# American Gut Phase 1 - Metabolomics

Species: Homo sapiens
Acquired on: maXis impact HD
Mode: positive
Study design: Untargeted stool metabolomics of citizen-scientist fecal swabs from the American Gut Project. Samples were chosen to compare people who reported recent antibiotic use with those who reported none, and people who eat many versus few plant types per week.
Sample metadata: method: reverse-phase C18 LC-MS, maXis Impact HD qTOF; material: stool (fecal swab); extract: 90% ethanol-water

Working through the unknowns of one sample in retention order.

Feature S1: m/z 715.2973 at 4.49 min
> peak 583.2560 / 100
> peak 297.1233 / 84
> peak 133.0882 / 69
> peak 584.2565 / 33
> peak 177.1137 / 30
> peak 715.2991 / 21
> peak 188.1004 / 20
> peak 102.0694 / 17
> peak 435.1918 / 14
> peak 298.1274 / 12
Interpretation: Losses from the precursor: C5H8O4 to 583.2560. No formula scored well. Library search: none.

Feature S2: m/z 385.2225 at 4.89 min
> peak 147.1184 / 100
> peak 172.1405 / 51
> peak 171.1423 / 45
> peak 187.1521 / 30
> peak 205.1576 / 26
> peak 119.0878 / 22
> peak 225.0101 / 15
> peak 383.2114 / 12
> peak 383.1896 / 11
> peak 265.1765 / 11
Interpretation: Tentative composition C20H33O7+. This scan alone may not settle the call. Some main peaks are unassigned, so the spectrum may be mixed.

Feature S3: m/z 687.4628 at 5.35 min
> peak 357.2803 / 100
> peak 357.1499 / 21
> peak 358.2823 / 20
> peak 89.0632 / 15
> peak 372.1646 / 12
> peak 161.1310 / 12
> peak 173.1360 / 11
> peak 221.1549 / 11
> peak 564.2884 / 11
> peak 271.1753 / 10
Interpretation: No formula scored well. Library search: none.

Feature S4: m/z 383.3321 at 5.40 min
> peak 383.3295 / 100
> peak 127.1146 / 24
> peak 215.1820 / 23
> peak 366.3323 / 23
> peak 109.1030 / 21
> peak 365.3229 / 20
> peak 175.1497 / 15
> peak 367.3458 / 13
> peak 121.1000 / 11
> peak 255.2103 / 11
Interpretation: Losses from the precursor: H2O to 365.3229. No formula scored well. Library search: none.

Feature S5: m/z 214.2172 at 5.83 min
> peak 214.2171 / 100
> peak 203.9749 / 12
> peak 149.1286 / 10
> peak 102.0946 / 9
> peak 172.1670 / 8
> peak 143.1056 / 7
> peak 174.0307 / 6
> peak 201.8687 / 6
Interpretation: Tentative composition C13H28NO+. This scan alone may not settle the call.

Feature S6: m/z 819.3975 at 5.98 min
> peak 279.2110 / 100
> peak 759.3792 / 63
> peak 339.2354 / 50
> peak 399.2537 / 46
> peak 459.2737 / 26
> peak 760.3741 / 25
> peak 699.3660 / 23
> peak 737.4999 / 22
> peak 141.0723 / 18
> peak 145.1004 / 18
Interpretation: Tentative composition C39H63O18+. This scan alone may not settle the call.
Annotated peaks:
- 279.2110 = C21H27+
- 399.2537 = C25H35O4+
- 459.2737 = C27H39O6+
- 759.3792 = C37H59O16+ (C2H4O2 lost)

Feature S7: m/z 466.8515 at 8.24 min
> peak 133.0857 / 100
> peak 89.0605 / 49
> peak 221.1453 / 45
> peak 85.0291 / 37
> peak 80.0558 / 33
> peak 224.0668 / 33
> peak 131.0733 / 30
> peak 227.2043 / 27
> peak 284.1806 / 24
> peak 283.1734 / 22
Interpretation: Low-mass fragments fit 89.0605 C4H9O2+, 85.0291 C4H5O2+. Possible markers: 89.0605 (polyethylene glycol unit). No formula scored well. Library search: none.

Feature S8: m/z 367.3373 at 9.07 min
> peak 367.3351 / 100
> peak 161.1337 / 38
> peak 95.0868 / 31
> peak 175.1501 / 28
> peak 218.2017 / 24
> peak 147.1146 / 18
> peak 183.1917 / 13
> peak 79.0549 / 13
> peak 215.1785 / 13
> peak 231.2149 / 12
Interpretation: The ion is C27H43+. This scan alone may not settle the call.

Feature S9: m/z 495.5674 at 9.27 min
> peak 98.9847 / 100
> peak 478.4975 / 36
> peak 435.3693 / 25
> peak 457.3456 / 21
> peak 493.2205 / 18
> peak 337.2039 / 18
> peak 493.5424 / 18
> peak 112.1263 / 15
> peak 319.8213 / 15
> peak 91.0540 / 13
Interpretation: Low-mass fragments fit 91.0540 C7H7+. No formula scored well. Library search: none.
